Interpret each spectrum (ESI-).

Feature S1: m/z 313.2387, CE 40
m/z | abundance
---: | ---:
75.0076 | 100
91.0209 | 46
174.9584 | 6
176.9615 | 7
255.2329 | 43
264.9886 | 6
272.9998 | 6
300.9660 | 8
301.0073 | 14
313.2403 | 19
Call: Ion formula C18H33O4-; adduct and structure open. This scan alone may not settle the call. Elutes at 10.2 min.

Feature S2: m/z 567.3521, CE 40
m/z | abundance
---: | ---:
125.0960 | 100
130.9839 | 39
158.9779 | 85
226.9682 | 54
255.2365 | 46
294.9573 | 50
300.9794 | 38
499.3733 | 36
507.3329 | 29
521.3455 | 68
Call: Ion formula probably C29H52NaO9-. Another ion of the same compound would help confirm this. Elutes at 10.2 min.

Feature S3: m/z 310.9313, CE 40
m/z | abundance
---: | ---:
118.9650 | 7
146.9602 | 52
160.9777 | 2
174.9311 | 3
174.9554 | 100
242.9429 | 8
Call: Likely inorganic or metal-containing ion. Elutes at 10.2 min.

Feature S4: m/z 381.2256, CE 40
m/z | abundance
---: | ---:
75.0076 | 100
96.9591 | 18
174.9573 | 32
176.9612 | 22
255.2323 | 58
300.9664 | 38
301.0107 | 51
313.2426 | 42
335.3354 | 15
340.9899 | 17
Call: Ion formula probably C19H34NaO6-. Another ion of the same compound would help confirm this. The spectrum may be mixed. Elutes at 10.2 min.

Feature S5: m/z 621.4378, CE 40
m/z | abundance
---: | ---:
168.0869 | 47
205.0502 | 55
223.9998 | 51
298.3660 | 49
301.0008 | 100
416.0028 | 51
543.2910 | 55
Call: Ion formula C36H61O8-; adduct and structure open. This scan alone may not settle the call. Much of the strong signal is not assigned to this ion. Elutes at 10.3 min.

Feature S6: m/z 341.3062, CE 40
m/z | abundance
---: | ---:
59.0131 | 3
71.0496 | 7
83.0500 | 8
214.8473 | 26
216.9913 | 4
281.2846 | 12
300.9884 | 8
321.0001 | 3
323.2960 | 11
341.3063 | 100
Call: No confident formula. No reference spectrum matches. Elutes at 10.3 min.

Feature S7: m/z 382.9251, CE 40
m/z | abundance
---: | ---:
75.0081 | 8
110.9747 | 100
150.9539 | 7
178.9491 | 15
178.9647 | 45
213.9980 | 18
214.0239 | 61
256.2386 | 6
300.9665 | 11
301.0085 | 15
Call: Likely inorganic or metal-containing ion. Elutes at 10.3 min.

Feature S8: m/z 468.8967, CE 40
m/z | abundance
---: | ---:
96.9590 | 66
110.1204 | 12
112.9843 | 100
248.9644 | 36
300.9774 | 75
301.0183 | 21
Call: Likely inorganic or metal-containing ion. The spectrum may be mixed. Elutes at 10.3 min.

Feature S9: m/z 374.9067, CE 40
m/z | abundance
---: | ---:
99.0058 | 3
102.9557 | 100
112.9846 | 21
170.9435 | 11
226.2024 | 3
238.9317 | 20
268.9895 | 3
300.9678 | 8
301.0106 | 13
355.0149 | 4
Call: Likely salt cluster ion: C5H5O10ClNa5-. This scan alone may not settle the call. Elutes at 10.3 min.

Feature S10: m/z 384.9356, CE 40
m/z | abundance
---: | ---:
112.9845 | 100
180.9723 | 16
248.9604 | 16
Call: Likely salt cluster ion: C6O6F9Na2-. Elutes at 10.3 min.

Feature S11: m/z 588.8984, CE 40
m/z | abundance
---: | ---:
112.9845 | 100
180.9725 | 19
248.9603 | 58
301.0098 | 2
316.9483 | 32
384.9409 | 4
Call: Likely inorganic or metal-containing ion. Elutes at 10.3 min.

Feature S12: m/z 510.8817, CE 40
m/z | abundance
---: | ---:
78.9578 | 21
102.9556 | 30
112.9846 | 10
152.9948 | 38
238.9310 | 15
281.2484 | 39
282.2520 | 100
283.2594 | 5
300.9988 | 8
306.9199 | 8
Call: Likely inorganic or metal-containing ion. The spectrum may be mixed. Elutes at 10.3 min.

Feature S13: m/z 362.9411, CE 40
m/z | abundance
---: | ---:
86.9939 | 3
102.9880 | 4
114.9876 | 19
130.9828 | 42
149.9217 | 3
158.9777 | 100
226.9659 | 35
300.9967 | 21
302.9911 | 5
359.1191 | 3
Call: Likely inorganic or metal-containing ion. Elutes at 10.3 min.

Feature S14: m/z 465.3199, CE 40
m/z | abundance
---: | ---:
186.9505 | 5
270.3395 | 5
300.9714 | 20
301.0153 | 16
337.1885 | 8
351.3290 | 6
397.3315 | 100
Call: Ion formula probably C27H45O6-. Another ion of the same compound would help confirm this. Elutes at 10.3 min.

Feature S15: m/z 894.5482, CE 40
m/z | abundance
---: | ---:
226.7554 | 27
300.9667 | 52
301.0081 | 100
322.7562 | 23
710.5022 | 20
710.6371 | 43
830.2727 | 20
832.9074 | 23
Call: Ion formula probably C46H82NNaO12P-. Another ion of the same compound would help confirm this. Elutes at 10.3 min.

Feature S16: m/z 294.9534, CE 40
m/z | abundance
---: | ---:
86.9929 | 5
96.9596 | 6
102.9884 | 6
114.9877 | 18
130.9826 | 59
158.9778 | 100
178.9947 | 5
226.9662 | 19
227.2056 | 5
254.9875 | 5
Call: Likely inorganic or metal-containing ion. Elutes at 10.3 min.

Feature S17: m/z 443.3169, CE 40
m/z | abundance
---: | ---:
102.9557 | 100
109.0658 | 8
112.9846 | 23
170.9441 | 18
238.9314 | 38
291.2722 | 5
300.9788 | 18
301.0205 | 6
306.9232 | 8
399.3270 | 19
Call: Ion formula probably C28H43O4-. This scan alone may not settle the call. Much of the strong signal is not assigned to this ion. The spectrum may be mixed. Elutes at 10.3 min.

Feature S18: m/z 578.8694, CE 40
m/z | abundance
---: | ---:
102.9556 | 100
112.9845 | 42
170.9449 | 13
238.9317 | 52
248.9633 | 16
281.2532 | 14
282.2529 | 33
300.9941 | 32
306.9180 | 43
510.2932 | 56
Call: Likely inorganic or metal-containing ion. Elutes at 10.3 min.

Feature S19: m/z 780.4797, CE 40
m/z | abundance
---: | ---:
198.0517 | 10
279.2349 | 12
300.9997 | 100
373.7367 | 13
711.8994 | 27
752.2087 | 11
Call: Ion formula probably C42H71NO10P-. This scan alone may not settle the call. Elutes at 10.3 min.

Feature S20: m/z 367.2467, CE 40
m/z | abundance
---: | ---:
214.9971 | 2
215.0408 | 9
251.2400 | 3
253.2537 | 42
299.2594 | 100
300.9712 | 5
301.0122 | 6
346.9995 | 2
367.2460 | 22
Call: Ion formula probably C21H35O5-. Elutes at 10.3 min.

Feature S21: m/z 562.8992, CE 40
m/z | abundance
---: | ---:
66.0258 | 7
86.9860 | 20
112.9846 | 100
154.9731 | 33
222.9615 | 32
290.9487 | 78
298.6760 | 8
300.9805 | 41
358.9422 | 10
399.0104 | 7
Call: Likely inorganic or metal-containing ion. Elutes at 10.3 min.

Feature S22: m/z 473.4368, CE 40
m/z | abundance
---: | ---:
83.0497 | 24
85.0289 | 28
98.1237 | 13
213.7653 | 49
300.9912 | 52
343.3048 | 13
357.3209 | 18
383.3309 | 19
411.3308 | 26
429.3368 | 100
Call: No confident formula. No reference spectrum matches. The spectrum may be mixed. Elutes at 10.3 min.

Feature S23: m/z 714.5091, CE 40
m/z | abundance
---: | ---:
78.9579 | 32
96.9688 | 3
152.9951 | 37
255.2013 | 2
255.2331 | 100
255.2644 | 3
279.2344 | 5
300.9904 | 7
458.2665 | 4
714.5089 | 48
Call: Ion formula C39H73NO8P-; adduct and structure open. Elutes at 10.3 min.

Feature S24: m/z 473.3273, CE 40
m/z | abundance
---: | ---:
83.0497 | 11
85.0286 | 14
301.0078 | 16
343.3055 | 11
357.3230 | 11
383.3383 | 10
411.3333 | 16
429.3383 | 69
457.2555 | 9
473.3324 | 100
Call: Ion formula probably C29H45O5-. Elutes at 10.3 min.

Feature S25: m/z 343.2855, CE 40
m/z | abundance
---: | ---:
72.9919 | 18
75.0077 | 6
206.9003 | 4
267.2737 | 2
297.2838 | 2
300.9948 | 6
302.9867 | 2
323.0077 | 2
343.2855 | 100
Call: No confident formula. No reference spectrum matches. Elutes at 10.3 min.

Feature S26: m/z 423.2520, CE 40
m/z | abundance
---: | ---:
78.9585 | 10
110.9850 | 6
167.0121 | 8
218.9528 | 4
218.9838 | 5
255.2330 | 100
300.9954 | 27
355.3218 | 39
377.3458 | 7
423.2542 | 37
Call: Ion formula probably C20H40O7P-. This scan alone may not settle the call. Elutes at 10.3 min.

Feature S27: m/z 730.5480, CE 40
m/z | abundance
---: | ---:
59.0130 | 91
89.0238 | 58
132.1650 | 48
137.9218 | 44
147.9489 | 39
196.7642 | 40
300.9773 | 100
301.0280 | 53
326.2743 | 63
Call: Ion formula probably C40H76NO10-. Much of the strong signal is not assigned to this ion. The spectrum may be mixed. Elutes at 10.3 min.

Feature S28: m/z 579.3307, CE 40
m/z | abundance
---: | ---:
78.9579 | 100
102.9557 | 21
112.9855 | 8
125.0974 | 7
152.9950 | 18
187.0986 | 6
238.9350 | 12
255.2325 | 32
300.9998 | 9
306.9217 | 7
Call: Ion formula probably C28H52O10P-. Elutes at 10.4 min.
Peaks:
  152.9950 C3H6O5P-
  78.9579 O3P-

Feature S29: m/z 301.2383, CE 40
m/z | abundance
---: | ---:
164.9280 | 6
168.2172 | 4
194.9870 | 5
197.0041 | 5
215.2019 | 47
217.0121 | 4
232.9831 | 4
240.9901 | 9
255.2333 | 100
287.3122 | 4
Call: Ion formula C17H33O4-; adduct and structure open. Elutes at 10.4 min.

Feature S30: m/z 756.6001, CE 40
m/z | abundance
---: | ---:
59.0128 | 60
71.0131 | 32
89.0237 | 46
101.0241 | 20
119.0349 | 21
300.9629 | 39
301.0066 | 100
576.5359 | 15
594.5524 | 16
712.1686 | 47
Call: Ion formula probably C43H82NO9-. This scan alone may not settle the call. Much of the strong signal is not assigned to this ion. Elutes at 10.4 min.

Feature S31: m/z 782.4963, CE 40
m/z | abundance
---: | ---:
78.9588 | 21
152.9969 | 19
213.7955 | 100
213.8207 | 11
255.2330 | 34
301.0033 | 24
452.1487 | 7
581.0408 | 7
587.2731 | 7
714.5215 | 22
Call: Ion formula probably C40H74NNaO10P-. Another ion of the same compound would help confirm this. Elutes at 10.4 min.

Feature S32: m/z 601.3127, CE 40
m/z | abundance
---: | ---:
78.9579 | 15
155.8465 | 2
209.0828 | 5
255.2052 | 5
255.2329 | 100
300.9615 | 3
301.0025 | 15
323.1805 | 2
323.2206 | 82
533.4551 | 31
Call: Ion formula probably C28H51NaO10P-. Another ion of the same compound would help confirm this. The spectrum may be mixed. Elutes at 10.4 min.

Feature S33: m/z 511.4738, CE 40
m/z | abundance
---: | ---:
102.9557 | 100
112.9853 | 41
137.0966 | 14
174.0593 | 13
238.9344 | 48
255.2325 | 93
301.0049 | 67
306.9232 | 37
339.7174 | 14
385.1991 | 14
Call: Ion formula C32H63O4-; adduct and structure open. This scan alone may not settle the call. Much of the strong signal is not assigned to this ion. The spectrum may be mixed. Elutes at 10.4 min.

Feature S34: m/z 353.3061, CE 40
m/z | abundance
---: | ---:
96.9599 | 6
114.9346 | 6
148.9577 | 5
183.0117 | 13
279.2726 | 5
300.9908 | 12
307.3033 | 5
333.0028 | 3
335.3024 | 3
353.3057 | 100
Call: No confident formula. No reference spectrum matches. Elutes at 10.4 min.

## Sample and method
Organism or sample type: Triticum aestivum
MS platform: Thermo Q Exactive HF-X Orbitrap
This injection: method: negative polarity, C18; strain: Zhengmai 7698; extract: 80% methanol; material: grain; cultivar: ZM7698; chromatography: Reversed phase; Thermo Hypersil GOLD C18 (100 x 2.1mm, 1.9um)
Project: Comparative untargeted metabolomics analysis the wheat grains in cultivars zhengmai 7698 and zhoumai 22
